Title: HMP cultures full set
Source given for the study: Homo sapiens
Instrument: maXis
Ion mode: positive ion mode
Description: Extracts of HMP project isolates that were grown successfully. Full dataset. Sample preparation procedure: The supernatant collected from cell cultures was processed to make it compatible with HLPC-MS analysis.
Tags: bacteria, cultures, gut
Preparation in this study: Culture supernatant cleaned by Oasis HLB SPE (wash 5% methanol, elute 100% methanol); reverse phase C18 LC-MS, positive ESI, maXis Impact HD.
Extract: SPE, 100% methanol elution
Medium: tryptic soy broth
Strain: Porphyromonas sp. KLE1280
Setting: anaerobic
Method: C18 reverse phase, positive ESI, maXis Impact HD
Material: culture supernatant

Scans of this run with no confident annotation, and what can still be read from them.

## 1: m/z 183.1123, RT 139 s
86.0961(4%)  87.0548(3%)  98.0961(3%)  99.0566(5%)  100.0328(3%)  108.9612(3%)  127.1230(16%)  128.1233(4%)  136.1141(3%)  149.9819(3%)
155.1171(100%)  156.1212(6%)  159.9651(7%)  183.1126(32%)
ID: Best ion formula, uncertain: C9H15N2O2+.
Fragment ions: 127.1230 C7H15N2+ (C2O2 lost); 155.1171 C8H15N2O+ (CO lost); 183.1126 precursor
Ranked candidates for C9H14N2O2 [M+H]+: Cyclo(dehydroala-Leu), C=C1NC(=O)C(CC(C)C)NC1=O (16%); not listed (84%)

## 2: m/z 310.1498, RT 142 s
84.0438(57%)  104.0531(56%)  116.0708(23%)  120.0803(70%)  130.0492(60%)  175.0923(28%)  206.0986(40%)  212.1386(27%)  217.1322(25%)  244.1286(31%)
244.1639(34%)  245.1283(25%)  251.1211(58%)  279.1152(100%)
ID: Fragments with one fitting formula: 130.0492 C5H8NO3+, 116.0708 C5H10NO2+, 84.0438 C4H6NO+.

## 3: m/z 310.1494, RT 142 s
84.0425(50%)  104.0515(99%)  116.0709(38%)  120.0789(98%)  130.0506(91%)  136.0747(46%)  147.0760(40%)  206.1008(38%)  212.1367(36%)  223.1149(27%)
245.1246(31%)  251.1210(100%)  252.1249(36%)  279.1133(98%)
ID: Fragments with one fitting formula: 116.0709 C5H10NO2+.

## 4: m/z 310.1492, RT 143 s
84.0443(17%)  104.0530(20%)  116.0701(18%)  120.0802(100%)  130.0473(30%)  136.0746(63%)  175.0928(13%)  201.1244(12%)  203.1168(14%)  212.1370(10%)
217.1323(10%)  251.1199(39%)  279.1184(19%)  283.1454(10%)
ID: Fragments with one fitting formula: 116.0701 C5H10NO2+, 84.0443 C4H6NO+.

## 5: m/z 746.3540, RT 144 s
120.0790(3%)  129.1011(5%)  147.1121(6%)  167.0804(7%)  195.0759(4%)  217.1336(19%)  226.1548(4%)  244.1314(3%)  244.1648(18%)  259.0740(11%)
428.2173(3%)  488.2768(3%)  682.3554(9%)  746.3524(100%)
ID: Likely formula C35H51N7O9S ([M+H]+, ion C35H52N7O9S+). Likely class: Polypeptides.
Fragment ions: 129.1011 C6H13N2O+; 147.1121 C6H15N2O2+; 167.0804 C8H11N2O2+; 195.0759 C9H11N2O3+; 217.1336 C13H17N2O+; 226.1548 C11H20N3O2+; 244.1648 C11H22N3O3+; 746.3524 precursor

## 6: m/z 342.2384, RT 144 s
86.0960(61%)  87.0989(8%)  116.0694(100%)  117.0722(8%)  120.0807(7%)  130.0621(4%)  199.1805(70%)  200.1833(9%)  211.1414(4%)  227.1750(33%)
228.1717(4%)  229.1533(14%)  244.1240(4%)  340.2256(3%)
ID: Tentatively Ile-Ile-Pro, CCC(C)C(N)C(=O)NC(C(=O)N1CCCC1C(=O)O)C(C)CC or a related isomer (C17H31N3O4, [M+H]+). Likely class: Carboxylic acids and derivatives.
Fragment ions: 86.0960 C5H12N+; 116.0694 C5H10NO2+; 199.1805 C11H23N2O+ (C6H9NO3 lost); 227.1750 C12H23N2O2+ (C5H9NO2 lost); 229.1533 C11H21N2O3+ (C6H11NO lost)
Ranked candidates for C17H31N3O4 [M+H]+: Ile-Ile-Pro, CCC(C)C(N)C(=O)NC(C(=O)N1CCCC1C(=O)O)C(C)CC (24%); Ile-Leu-Pro, CCC(C)C(N)C(=O)NC(CC(C)C)C(=O)N1CCCC1C(=O)O (8%); Leu-Ile-Pro, CCC(C)C(NC(=O)C(N)CC(C)C)C(=O)N1CCCC1C(=O)O (5%); Leu-Leu-Pro, CC(C)CC(N)C(=O)NC(CC(C)C)C(=O)N1CCCC1C(=O)O (5%); not listed (58%)

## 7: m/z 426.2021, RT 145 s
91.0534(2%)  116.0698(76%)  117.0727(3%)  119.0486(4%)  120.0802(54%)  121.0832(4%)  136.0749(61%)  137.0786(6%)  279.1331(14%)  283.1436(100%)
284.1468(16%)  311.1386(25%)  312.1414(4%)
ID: [M+H]+ of C23H27N3O5; probably Phe-Tyr-Pro, NC(Cc1ccccc1)C(=O)NC(Cc1ccc(O)cc1)C(=O)N1CCCC1C(=O)O or a near isomer. Likely class: Carboxylic acids and derivatives.
Fragment ions: 116.0698 C5H10NO2+; 136.0749 C8H10NO+; 279.1331 C14H19N2O4+ (C9H9NO lost); 283.1436 C17H19N2O2+ (C6H9NO3 lost); 311.1386 C18H19N2O3+ (C5H9NO2 lost)
Ranked candidates for C23H27N3O5 [M+H]+: Phe-Tyr-Pro, NC(Cc1ccccc1)C(=O)NC(Cc1ccc(O)cc1)C(=O)N1CCCC1C(=O)O (74%); not listed (26%)

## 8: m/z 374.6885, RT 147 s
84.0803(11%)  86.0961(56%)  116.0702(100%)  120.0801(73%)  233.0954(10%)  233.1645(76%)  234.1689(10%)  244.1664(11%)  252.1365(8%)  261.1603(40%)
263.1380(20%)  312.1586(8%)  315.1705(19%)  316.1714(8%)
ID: Fragments with one fitting formula: 116.0702 C5H10NO2+, 86.0961 C5H12N+, 84.0803 C5H10N+.
